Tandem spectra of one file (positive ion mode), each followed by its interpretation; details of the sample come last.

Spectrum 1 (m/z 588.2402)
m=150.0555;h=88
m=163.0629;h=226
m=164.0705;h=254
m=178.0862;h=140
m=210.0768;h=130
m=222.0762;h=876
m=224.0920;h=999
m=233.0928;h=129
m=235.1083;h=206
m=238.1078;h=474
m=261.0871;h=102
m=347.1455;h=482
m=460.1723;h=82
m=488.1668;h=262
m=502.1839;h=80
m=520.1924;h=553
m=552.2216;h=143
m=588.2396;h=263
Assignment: Losses from the precursor: 2 H2O to 552.2216. RT 2.1 min.

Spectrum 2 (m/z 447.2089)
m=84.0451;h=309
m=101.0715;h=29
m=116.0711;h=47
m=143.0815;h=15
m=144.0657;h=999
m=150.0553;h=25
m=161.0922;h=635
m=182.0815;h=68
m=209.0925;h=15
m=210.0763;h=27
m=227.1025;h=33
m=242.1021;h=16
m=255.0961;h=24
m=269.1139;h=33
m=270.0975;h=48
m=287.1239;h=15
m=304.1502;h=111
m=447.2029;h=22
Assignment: Tentative formulas, best first: C18H31N4O9+ 0.34. Low-mass fragments fit 161.0922 C6H13N2O3+, 144.0657 C6H10NO3+, 84.0451 C4H6NO+. Commonly read as 84.0451 (glutamate or glutamine fragment), though other structures fit. RT 2.0 min.

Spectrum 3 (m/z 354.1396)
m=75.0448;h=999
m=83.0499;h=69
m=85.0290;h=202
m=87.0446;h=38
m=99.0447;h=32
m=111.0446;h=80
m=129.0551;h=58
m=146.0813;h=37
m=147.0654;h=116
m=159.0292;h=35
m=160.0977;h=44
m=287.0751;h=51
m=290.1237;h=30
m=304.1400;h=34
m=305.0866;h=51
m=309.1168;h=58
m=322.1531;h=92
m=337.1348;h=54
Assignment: [M+NH4]+ of C13H20O10; a weak lead is COC1OC(C)C(O)C(O)C1OC1OC(C(=O)O)=CC(O)C1O or something close to it. Estimated probability 0.50. RT 1.6 min.
Peaks:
- 160.0977: C7H14NO3+
- 147.0654: C6H11O4+
- 129.0551: C6H9O3+
- 111.0446: C6H7O2+
- 85.0290: C4H5O2+
- 83.0499: C5H7O+
- 75.0448: C3H7O2+

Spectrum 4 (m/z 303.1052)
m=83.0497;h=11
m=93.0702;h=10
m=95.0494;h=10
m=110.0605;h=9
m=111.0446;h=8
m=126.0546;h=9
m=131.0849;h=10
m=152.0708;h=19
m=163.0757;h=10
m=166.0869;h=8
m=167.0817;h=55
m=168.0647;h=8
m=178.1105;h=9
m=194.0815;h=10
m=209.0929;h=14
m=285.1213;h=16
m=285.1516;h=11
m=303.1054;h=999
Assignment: Ion formula probably C11H20NaO8+. This ion alone may not settle the call. RT 1.9 min.

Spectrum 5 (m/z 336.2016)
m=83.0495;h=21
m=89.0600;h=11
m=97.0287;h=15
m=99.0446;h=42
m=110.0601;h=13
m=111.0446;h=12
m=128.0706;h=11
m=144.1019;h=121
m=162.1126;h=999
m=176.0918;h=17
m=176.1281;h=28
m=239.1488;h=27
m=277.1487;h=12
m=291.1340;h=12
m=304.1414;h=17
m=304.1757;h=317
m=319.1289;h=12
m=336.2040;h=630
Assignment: Likely formula C15H29NO7 ([M+H]+, ion C15H30NO7+). Estimated probability 0.73. RT 1.9 min.
Peaks:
- 336.2040: precursor
- 304.1757: C14H26NO6+ (CH4O lost)
- 162.1126: C7H16NO3+
- 144.1019: C7H14NO2+
- 99.0446: C5H7O2+

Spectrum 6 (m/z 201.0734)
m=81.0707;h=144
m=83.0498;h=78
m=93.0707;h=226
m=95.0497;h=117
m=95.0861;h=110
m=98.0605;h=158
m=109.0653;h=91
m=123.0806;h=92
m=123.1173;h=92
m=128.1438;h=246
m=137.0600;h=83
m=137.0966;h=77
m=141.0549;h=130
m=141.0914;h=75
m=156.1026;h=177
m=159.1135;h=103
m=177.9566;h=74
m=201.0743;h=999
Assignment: Low-mass fragments fit 98.0605 C5H8NO+. RT 1.8 min.

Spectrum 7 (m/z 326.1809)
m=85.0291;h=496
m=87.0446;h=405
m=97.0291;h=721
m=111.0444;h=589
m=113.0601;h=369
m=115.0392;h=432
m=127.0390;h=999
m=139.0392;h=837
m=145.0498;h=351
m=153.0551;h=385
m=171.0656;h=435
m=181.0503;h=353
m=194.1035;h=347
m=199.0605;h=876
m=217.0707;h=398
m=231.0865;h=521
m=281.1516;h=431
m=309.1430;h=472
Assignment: Ion formula probably C13H28NO8+. The call may need more than this one scan. Estimated probability 0.66. RT 1.6 min.
Peaks:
- 231.0865: C10H15O6+ (C3H13NO2 lost)
- 194.1035: C7H16NO5+
- 171.0656: C8H11O4+
- 153.0551: C8H9O3+
- 145.0498: C6H9O4+
- 139.0392: C7H7O3+
- 127.0390: C6H7O3+
- 115.0392: C5H7O3+
- 113.0601: C6H9O2+
- 111.0444: C6H7O2+
- 97.0291: C5H5O2+
- 87.0446: C4H7O2+
- 85.0291: C4H5O2+

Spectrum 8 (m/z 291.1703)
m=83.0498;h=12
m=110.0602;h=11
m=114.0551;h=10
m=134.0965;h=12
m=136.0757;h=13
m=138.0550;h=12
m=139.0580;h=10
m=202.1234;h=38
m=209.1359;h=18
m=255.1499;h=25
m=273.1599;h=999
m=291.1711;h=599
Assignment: [M+H]+ of C16H22N2O3; a weak lead is Procaterol, CCC(NC(C)C)C(O)c1ccc(O)c2nc(O)ccc12 or something close to it. Estimated probability 0.62. RT 2.0 min.
Peaks:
- 291.1711: precursor
- 273.1599: C16H21N2O2+ (H2O lost)
Ranked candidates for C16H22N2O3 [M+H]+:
- 0.39 Procaterol, CCC(NC(C)C)C(O)c1ccc(O)c2nc(O)ccc12
- 0.03 CC1CC23NC4CCN2C(=O)CCC32C(CC(=O)C42)C1O (in silico)
- 0.58 other

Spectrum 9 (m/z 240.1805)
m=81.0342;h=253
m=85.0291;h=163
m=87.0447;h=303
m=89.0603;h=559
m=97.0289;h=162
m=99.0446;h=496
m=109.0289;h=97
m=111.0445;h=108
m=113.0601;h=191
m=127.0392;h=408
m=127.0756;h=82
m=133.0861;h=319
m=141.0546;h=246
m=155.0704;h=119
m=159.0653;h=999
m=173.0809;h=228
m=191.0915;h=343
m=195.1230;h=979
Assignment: Likely formula C10H22O5 ([M+NH4]+, ion C10H26NO5+). Estimated probability 0.90. RT 1.8 min.
Peaks:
- 195.1230: C8H19O5+ (C2H7N lost)
- 127.0756: C7H11O2+
- 113.0601: C6H9O2+
- 111.0445: C6H7O2+
- 99.0446: C5H7O2+
- 97.0289: C5H5O2+
- 89.0603: C4H9O2+
- 87.0447: C4H7O2+
- 85.0291: C4H5O2+
- 81.0342: C5H5O+

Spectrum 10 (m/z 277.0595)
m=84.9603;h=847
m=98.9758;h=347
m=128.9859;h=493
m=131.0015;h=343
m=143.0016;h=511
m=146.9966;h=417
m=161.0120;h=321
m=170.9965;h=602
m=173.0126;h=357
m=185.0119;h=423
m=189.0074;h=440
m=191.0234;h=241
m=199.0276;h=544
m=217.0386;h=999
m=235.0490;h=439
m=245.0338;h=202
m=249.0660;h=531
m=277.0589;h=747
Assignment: Probably not a sample metabolite as such: calcium adduct ion, CaC9H17O7+. Estimated probability 0.88. RT 1.5 min.

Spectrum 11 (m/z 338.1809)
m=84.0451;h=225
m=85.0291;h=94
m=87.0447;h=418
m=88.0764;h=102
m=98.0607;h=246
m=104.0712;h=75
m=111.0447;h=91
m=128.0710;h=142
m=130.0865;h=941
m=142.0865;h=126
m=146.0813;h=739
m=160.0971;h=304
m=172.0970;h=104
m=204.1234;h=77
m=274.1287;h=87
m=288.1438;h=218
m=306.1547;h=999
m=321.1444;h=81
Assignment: Likely formula C14H27NO8 ([M+H]+, ion C14H28NO8+). Likely class: Organooxygen compounds. Estimated probability 0.99. RT 2.1 min.
Peaks:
- 274.1287: C12H20NO6+ (C2H8O2 lost)
- 204.1234: C9H18NO4+
- 172.0970: C8H14NO3+
- 160.0971: C7H14NO3+
- 146.0813: C6H12NO3+
- 142.0865: C7H12NO2+
- 130.0865: C6H12NO2+
- 128.0710: C6H10NO2+
- 111.0447: C6H7O2+
- 104.0712: C4H10NO2+
- 98.0607: C5H8NO+
- 88.0764: C4H10NO+
- 87.0447: C4H7O2+
- 85.0291: C4H5O2+
- 84.0451: C4H6NO+

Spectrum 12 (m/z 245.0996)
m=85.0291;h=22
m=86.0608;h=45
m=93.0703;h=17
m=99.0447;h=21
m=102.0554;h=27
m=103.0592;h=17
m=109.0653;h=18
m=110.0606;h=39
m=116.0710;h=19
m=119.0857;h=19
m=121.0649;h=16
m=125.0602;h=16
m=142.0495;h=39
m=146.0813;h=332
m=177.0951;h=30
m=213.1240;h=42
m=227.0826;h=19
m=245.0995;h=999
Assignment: Ion formula probably C9H18NaO6+. This ion alone may not settle the call. RT 2.0 min.

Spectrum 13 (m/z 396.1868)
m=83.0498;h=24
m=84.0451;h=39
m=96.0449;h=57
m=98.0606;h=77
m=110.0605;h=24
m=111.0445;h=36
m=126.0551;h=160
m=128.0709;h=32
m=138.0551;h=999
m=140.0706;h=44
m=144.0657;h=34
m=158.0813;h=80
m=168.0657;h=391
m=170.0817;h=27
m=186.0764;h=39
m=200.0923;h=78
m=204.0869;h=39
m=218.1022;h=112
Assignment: [M+H]+ of C16H29NO10; a weak lead is COC1OC(C)C(OC2OC(CO)C(O)C(OC)C2NC(C)=O)C(O)C1O or something close to it. Likely class: Organooxygen compounds. Estimated probability 0.50. RT 1.6 min.
Peaks:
- 218.1022: C9H16NO5+
- 200.0923: C9H14NO4+
- 168.0657: C8H10NO3+
- 158.0813: C7H12NO3+
- 140.0706: C7H10NO2+
- 138.0551: C7H8NO2+
- 126.0551: C6H8NO2+
- 98.0606: C5H8NO+
- 96.0449: C5H6NO+

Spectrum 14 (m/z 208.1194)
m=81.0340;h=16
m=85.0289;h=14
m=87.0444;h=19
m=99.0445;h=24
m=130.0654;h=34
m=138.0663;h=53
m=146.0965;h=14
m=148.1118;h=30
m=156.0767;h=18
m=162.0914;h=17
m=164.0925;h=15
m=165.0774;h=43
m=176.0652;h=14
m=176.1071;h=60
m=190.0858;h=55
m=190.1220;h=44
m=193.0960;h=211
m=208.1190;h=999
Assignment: Ion formula probably C9H14N5O+. Estimated probability 0.88. RT 1.9 min.
Peaks:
- 208.1190: precursor
- 193.0960: C8H11N5O+•
- 190.0858: C9H10N4O+•
- 165.0774: C7H9N4O+ (C2H5N lost)
- 138.0663: C6H8N3O+ (C3H6N2 lost)
- 81.0340: C5H5O+
Ranked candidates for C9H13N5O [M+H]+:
- 0.09 2-(dimethylamino)-3,7-dimethylpurin-6-one, CN(C)c1nc(=O)c2c(ncn2C)n1C
- 0.06 2-(dimethylamino)-1,9-dimethylpurin-6-one, CN(C)c1nc2c(ncn2C)c(=O)n1C
- 0.85 other

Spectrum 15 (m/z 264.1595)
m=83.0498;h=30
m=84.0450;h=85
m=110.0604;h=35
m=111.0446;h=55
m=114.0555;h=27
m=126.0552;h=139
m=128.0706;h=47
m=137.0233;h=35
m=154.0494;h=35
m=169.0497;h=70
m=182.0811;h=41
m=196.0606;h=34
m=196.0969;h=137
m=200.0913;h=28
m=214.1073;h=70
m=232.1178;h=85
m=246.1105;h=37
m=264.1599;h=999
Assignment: Ion formula probably C15H22NO3+. A better scan would help confirm this. Estimated probability 0.74. RT 1.9 min.
Peaks:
- 264.1599: precursor
- 196.0969: C10H14NO3+ (C5H8 lost)
- 182.0811: C9H12NO3+ (C6H10 lost)
- 137.0233: C7H5O3+
- 128.0706: C6H10NO2+
- 126.0552: C6H8NO2+
- 114.0555: C5H8NO2+
- 111.0446: C6H7O2+
- 110.0604: C6H8NO+
- 84.0450: C4H6NO+
- 83.0498: C5H7O+

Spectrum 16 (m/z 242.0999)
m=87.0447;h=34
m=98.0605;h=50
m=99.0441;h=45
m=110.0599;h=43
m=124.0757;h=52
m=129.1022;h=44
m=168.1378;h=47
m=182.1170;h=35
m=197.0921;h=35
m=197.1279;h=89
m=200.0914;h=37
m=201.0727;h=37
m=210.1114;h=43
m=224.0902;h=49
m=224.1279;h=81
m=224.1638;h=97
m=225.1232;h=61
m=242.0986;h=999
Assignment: Losses from the precursor: H2O to 224.0902. Low-mass fragments fit 99.0441 C5H7O2+, 98.0605 C5H8NO+, 87.0447 C4H7O2+. RT 1.8 min.

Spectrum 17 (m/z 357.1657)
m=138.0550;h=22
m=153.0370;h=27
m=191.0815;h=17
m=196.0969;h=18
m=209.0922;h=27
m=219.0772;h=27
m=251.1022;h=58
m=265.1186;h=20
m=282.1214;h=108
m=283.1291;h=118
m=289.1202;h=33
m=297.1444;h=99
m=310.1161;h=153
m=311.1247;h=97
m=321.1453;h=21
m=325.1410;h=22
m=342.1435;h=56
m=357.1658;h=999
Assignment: Ion formula probably C16H25N2O7+. Estimated probability 0.55. RT 2.1 min.
Peaks:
- 357.1658: precursor
- 342.1435: C15H22N2O7+•
- 325.1410: C15H21N2O6+ (CH4O lost)
- 321.1453: C16H21N2O5+ (2 H2O lost)
- 311.1247: C14H19N2O6+ (C2H6O lost)
- 310.1161: C14H18N2O6+•
- 289.1202: C15H17N2O4+ (CH8O3 lost)
- 283.1291: C13H19N2O5+ (C3H6O2 lost)
- 282.1214: C13H18N2O5+•
- 265.1186: C13H17N2O4+ (C3H8O3 lost)
- 209.0922: C10H13N2O3+
- 196.0969: C10H14NO3+
- 191.0815: C10H11N2O2+
- 138.0550: C7H8NO2+

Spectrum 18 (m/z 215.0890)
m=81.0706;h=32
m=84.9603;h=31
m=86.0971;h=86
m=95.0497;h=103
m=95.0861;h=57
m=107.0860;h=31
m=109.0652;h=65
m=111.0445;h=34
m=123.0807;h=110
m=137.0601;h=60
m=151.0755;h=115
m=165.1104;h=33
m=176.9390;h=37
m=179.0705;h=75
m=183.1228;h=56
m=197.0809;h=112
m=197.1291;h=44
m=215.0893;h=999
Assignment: Unknown. RT 1.6 min.

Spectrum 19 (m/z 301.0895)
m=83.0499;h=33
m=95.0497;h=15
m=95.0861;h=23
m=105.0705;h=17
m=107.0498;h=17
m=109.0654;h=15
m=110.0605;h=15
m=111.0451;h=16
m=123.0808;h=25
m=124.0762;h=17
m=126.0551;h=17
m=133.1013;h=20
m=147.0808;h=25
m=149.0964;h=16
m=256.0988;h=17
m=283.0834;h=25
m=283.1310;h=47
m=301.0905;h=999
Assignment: Likely formula C11H18O8 ([M+Na]+, ion C11H18NaO8+). This ion alone may not settle the call. Estimated probability 0.92. RT 1.9 min.
Peaks:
- 301.0905: precursor
- 149.0964: C10H13O+
- 147.0808: C10H11O+
- 123.0808: C8H11O+
- 111.0451: C6H7O2+
- 109.0654: C7H9O+
- 107.0498: C7H7O+
- 105.0705: C8H9+
- 95.0861: C7H11+
- 95.0497: C6H7O+
- 83.0499: C5H7O+

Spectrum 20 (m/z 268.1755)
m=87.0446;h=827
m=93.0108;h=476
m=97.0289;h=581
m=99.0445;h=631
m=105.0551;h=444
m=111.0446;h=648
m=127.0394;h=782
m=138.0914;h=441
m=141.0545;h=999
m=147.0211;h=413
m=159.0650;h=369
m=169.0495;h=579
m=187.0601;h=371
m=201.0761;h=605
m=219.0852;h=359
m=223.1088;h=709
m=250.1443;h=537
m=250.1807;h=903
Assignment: Ion formula probably C11H26NO6+. The call may need more than this one scan. Estimated probability 0.67. RT 1.9 min.
Peaks:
- 141.0545: C7H9O3+
- 127.0394: C6H7O3+
- 111.0446: C6H7O2+
- 105.0551: C4H9O3+
- 99.0445: C5H7O2+
- 97.0289: C5H5O2+
- 87.0446: C4H7O2+

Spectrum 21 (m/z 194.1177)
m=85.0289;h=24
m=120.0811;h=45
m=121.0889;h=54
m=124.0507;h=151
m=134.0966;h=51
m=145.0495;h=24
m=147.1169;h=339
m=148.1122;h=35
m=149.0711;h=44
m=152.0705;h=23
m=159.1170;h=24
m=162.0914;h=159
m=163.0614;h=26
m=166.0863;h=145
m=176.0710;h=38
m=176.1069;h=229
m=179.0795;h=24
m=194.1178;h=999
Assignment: Likely formula C11H15NO2 ([M+H]+, ion C11H16NO2+). Estimated probability 0.84. RT 2.1 min.
Peaks:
- 194.1178: precursor
- 176.1069: C11H14NO+ (H2O lost)
- 166.0863: C9H12NO2+ (C2H4 lost)
- 162.0914: C10H12NO+ (CH4O lost)
- 152.0705: C8H10NO2+ (C3H6 lost)
- 148.1122: C10H14N+ (CH2O2 lost)
- 134.0966: C9H12N+ (C2H4O2 lost)
- 121.0889: C8H11N+•
- 120.0811: C8H10N+ (C3H6O2 lost)
- 85.0289: C4H5O2+

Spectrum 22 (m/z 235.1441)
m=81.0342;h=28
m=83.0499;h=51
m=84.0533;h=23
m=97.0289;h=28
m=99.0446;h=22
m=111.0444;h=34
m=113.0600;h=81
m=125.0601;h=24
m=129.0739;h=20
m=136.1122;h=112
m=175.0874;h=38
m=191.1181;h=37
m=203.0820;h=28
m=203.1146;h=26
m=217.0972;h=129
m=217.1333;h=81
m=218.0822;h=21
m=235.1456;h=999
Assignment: Likely formula C13H18N2O2 ([M+H]+, ion C13H19N2O2+). Estimated probability 0.71. RT 2.0 min.
Peaks:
- 235.1456: precursor
- 191.1181: C11H15N2O+ (C2H4O lost)
- 175.0874: C10H11N2O+ (C3H8O lost)
- 136.1122: C9H14N+ (C4H5NO2 lost)
- 125.0601: C7H9O2+
- 113.0600: C6H9O2+
- 111.0444: C6H7O2+
- 99.0446: C5H7O2+
- 97.0289: C5H5O2+
- 83.0499: C5H7O+
- 81.0342: C5H5O+

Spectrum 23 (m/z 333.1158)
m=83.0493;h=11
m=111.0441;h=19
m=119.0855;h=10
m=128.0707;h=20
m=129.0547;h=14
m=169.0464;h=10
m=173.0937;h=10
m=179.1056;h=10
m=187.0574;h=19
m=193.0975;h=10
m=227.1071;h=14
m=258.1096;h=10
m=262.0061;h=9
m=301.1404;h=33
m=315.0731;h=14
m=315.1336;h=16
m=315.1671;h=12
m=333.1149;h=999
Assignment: Losses from the precursor: C6H10O4 to 187.0574. Low-mass fragments fit 129.0547 C6H9O3+, 128.0707 C6H10NO2+, 119.0855 C9H11+, 111.0441 C6H7O2+, 83.0493 C5H7O+. RT 2.0 min.

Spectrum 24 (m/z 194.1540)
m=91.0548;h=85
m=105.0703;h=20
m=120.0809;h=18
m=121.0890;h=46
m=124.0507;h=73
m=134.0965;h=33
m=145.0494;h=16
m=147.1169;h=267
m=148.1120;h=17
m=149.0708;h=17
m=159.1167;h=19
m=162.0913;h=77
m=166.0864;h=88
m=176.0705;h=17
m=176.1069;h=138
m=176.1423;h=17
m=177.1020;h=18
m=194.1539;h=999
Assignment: Likely formula C12H19NO ([M+H]+, ion C12H20NO+). Estimated probability 0.86. RT 2.0 min.
Peaks:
- 194.1539: precursor
- 159.1167: C12H15+ (H2O + NH3 lost)
- 148.1120: C10H14N+ (C2H6O lost)
- 147.1169: C11H15+ (CH5NO lost)
- 134.0965: C9H12N+ (C3H8O lost)
- 121.0890: C8H11N+•
- 120.0809: C8H10N+ (C4H10O lost)
- 105.0703: C8H9+ (C4H11NO lost)
- 91.0548: C7H7+

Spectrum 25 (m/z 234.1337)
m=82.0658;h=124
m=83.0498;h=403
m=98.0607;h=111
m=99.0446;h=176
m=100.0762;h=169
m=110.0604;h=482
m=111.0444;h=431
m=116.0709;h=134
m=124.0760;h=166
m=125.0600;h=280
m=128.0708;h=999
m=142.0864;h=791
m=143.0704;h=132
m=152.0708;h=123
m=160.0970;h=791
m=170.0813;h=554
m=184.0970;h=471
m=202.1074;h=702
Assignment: [M+H]+ of C10H19NO5; a weak lead is N-(4-hydroxy-2,5-dimethoxy-6-methyloxan-3-yl)acetamide, COC1OC(C)C(OC)C(O)C1NC(C)=O or something close to it. Likely class: Organooxygen compounds. Estimated probability 0.50. RT 1.9 min.
Peaks:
- 202.1074: C9H16NO4+ (CH4O lost)
- 184.0970: C9H14NO3+ (CH6O2 lost)
- 170.0813: C8H12NO3+ (C2H8O2 lost)
- 160.0970: C7H14NO3+ (C3H6O2 lost)
- 152.0708: C8H10NO2+ (C2H10O3 lost)
- 143.0704: C7H11O3+ (C3H9NO2 lost)
- 142.0864: C7H12NO2+ (C3H8O3 lost)
- 128.0708: C6H10NO2+
- 125.0600: C7H9O2+
- 124.0760: C7H10NO+
- 116.0709: C5H10NO2+
- 111.0444: C6H7O2+
- 110.0604: C6H8NO+
- 100.0762: C5H10NO+
- 99.0446: C5H7O2+
- 98.0607: C5H8NO+
- 83.0498: C5H7O+
- 82.0658: C5H8N+

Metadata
Source given for the study: environmental samples
Acquired on: Q Exactive
Study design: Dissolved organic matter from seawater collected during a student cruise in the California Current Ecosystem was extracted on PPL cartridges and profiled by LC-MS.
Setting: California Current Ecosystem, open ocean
Material: seawater dissolved organic matter
Extract: solid-phase extraction, PPL cartridge
Study: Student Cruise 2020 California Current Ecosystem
